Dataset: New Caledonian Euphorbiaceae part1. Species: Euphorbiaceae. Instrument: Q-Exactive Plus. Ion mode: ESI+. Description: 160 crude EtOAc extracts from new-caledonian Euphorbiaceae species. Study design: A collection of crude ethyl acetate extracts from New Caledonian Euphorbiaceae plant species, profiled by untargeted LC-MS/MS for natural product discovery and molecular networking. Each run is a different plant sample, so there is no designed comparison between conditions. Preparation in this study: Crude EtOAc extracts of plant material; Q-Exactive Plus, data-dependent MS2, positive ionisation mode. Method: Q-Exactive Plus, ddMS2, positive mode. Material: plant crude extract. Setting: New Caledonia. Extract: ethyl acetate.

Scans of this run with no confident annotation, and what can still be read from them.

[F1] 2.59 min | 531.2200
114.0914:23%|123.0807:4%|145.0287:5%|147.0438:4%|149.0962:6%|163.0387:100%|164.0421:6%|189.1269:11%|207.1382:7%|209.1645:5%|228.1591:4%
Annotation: Low-mass fragments fit 149.0962 C10H13O+, 114.0914 C6H12NO+. No confident formula. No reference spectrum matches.

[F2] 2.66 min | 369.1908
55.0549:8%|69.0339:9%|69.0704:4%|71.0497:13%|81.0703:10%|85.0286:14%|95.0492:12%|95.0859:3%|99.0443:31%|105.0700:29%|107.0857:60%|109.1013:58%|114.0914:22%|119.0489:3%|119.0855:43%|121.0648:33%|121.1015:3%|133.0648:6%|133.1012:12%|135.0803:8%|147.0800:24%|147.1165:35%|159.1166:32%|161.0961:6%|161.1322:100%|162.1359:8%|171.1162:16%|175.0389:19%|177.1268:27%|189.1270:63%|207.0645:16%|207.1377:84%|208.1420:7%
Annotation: Low-mass fragments fit 161.1322 C12H17+, 159.1166 C12H15+, 147.1165 C11H15+, 135.0803 C9H11O+, 121.0648 C8H9O+, 119.0855 C9H11+, 114.0914 C6H12NO+, 109.1013 C8H13+, 107.0857 C8H11+, 105.0700 C8H9+, 99.0443 C5H7O2+, 95.0492 C6H7O+, 85.0286 C4H5O2+, 81.0703 C6H9+, 71.0497 C4H7O+, 69.0339 C4H5O+, 55.0549 C4H7+. No confident formula. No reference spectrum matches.

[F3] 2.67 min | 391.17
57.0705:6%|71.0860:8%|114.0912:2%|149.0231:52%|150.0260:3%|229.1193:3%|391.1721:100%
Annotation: Low-mass fragments fit 149.0231 C8H5O3+, 71.0860 C5H11+. Possible markers: 149.0231 (phthalate). No confident formula. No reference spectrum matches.

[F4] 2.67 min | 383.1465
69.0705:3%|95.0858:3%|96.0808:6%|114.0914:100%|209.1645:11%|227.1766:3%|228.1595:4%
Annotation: Low-mass fragments fit 114.0914 C6H12NO+, 96.0808 C6H10N+. No confident formula. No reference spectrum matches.

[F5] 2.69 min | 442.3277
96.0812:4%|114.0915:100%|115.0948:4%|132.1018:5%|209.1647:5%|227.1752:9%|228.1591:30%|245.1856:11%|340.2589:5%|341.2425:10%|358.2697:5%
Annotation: Low-mass fragments fit 114.0915 C6H12NO+. No confident formula. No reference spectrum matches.

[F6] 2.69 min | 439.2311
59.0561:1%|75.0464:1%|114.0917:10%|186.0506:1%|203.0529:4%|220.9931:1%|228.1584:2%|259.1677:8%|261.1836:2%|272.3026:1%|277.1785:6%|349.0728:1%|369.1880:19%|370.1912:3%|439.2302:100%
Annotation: Low-mass fragments fit 114.0917 C6H12NO+. No confident formula. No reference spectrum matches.

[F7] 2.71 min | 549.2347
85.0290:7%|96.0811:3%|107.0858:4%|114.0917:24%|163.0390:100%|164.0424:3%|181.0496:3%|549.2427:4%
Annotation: Low-mass fragments fit 114.0917 C6H12NO+, 85.0290 C4H5O2+. No confident formula. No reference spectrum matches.

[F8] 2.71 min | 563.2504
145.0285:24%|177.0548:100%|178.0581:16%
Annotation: No confident formula. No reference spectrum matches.
